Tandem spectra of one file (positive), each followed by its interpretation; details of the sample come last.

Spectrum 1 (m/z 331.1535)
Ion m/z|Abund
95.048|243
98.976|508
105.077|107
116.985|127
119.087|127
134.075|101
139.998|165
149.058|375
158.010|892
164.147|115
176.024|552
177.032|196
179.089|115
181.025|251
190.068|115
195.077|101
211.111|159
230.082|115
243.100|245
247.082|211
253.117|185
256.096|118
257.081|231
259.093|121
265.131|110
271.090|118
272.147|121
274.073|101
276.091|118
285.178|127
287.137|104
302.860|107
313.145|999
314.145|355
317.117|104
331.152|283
Tentative composition C19H23O5+. Some main peaks are unassigned, so the spectrum may be mixed. tR 375 s.

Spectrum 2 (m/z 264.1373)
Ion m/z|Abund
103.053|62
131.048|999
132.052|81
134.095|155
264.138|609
Ion C18H18NO+, likely [M+H]+ of C18H17NO; structure open. tR 375 s.
Annotated peaks: m/z 103.053 C8H7+; m/z 131.048 C9H7O+; m/z 134.095 C9H12N+; m/z 264.138 C18H18NO+ (precursor)
Candidates for C18H17NO [M+H]+, with the chance of each: N-methyl-3-phenyl-N-[(Z)-2-phenylethenyl]prop-2-enamide, CN(C=Cc1ccccc1)C(=O)C=Cc1ccccc1: 0.49; something else: 0.51

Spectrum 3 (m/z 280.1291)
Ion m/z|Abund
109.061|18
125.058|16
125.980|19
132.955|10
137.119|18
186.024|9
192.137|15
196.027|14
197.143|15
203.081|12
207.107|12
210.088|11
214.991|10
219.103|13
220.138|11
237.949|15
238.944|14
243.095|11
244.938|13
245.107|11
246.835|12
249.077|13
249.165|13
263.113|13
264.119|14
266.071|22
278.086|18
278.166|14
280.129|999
Ion formula C16H19NNaO2+; adduct and structure open. This ion alone may not settle the call. tR 376 s.

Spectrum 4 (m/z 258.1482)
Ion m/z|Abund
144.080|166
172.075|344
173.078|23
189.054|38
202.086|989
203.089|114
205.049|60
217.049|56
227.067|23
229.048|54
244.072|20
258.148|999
Ion C16H20NO2+, likely [M+H]+ of C16H19NO2; structure open. Likely class: Quinolines and derivatives. tR 376 s.
Annotated peaks: m/z 144.080 C10H10N+; m/z 172.075 C11H10NO+ (loss of C5H10O); m/z 202.086 C12H12NO2+ (loss of C4H8); m/z 258.148 C16H20NO2+ (precursor)
Candidates for C16H19NO2 [M+H]+, with the chance of each: 4-methoxy-1-methyl-3-(3-methylbut-2-enyl)quinolin-2-one, COc1c(CC=C(C)C)c(=O)n(C)c2ccccc12: 0.31; something else: 0.69

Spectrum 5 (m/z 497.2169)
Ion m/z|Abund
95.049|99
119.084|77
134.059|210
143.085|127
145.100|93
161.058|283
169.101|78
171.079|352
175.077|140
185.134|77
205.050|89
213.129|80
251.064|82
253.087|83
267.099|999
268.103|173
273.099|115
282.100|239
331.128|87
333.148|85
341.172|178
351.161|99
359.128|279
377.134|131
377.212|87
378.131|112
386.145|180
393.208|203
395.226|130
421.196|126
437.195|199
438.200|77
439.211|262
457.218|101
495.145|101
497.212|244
Tentative composition C28H33O8+. A better scan would help confirm this. tR 378 s.
Annotated peaks: m/z 95.049 C6H7O+; m/z 119.084 C9H11+; m/z 143.085 C11H11+; m/z 145.100 C11H13+; m/z 161.058 C10H9O2+; m/z 169.101 C13H13+; m/z 171.079 C12H11O+; m/z 175.077 C11H11O2+; m/z 185.134 C14H17+; m/z 205.050 C11H9O4+; m/z 213.129 C15H17O+; m/z 253.087 C16H13O3+; m/z 267.099 C17H15O3+; m/z 273.099 C12H17O7+; m/z 333.148 C22H21O3+; m/z 341.172 C21H25O4+; m/z 351.161 C22H23O4+; m/z 377.212 C25H29O3+; m/z 393.208 C25H29O4+; m/z 437.195 C26H29O6+ (loss of C2H4O2); m/z 439.211 C26H31O6+ (loss of C2H2O2); m/z 497.212 C28H33O8+ (precursor)

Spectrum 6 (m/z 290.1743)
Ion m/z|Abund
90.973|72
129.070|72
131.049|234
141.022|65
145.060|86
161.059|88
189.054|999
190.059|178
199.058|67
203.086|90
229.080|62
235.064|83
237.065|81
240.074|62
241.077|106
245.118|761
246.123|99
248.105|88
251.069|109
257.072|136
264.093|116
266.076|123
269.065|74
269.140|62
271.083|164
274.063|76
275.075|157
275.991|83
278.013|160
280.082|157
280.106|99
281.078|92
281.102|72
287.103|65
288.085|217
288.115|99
Tentative composition C17H24NO3+. tR 379 s.
Annotated peaks: m/z 129.070 C10H9+; m/z 131.049 C9H7O+; m/z 161.059 C10H9O2+; m/z 189.054 C11H9O3+; m/z 245.118 C15H17O3+ (loss of C2H7N)

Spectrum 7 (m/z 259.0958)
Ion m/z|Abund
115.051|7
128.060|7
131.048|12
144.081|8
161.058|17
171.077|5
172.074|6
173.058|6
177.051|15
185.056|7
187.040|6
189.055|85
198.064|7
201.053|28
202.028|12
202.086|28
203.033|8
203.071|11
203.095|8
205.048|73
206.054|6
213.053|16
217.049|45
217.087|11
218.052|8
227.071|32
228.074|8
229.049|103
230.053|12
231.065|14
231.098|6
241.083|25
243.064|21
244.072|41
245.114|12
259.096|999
Ion C15H15O4+, likely [M+H]+ of C15H14O4; structure open. tR 380 s.
Annotated peaks: m/z 131.048 C9H7O+; m/z 161.058 C10H9O2+ (loss of C5H6O2); m/z 187.040 C11H7O3+ (loss of C4H8O); m/z 189.055 C11H9O3+ (loss of C4H6O); m/z 201.053 C12H9O3+ (loss of C3H6O); m/z 203.033 C11H7O4+ (loss of C4H8); m/z 203.071 C12H11O3+ (loss of C3H4O); m/z 205.048 C11H9O4+ (loss of C4H6); m/z 213.053 C13H9O3+ (loss of C2H6O); m/z 217.049 C12H9O4+ (loss of C3H6); m/z 217.087 C13H13O3+ (loss of C2H2O); m/z 227.071 C14H11O3+ (loss of CH4O); m/z 229.049 C13H9O4+ (loss of C2H6); m/z 231.065 C13H11O4+ (loss of C2H4); m/z 243.064 C14H11O4+ (loss of CH4); m/z 259.096 C15H15O4+ (precursor)
Candidates for C15H14O4 [M+H]+, with the chance of each: Xanthoxyletin, COc1c2c(cc3oc(=O)ccc13)OC(C)(C)C=C2: 0.24; 5-Methoxyseselin, COc1cc2c(c3oc(=O)ccc13)C=CC(C)(C)O2: 0.07; something else: 0.69

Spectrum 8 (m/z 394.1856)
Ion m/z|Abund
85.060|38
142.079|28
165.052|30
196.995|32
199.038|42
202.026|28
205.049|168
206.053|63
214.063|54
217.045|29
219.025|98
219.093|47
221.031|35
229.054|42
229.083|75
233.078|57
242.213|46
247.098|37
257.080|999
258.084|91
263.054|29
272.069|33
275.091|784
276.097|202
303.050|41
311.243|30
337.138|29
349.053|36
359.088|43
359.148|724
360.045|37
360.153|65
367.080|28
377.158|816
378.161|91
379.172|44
Ion C20H28NO7+, likely [M+NH4]+ of C20H24O7; structure open. Likely class: Coumarins and derivatives. tR 382 s.
Annotated peaks: m/z 199.038 C12H7O3+; m/z 205.049 C11H9O4+; m/z 275.091 C15H15O5+; m/z 359.148 C20H23O6+ (loss of H2O + NH3); m/z 377.158 C20H25O7+ (loss of NH3)
Candidates for C20H24O7 [M+NH4]+, with the chance of each: Grandmarin isovalerate, COc1cc2c(c3oc(=O)ccc13)C(O)C(OC(=O)CC(C)C)C(C)(C)O2: 0.06; COc1ccc2ccc(=O)oc2c1C1OC1C(C)(O)COC(=O)CC(C)C: 0.04; something else: 0.90

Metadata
Species: Citrus sinensis
Instrument: maXis 4G
Preparation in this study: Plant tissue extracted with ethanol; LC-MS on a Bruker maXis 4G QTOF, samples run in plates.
Sample: genotype: rootstock: Swingle; strain: Valencia; material: Roots; health: Sick; hlb disease rating: 5
Study: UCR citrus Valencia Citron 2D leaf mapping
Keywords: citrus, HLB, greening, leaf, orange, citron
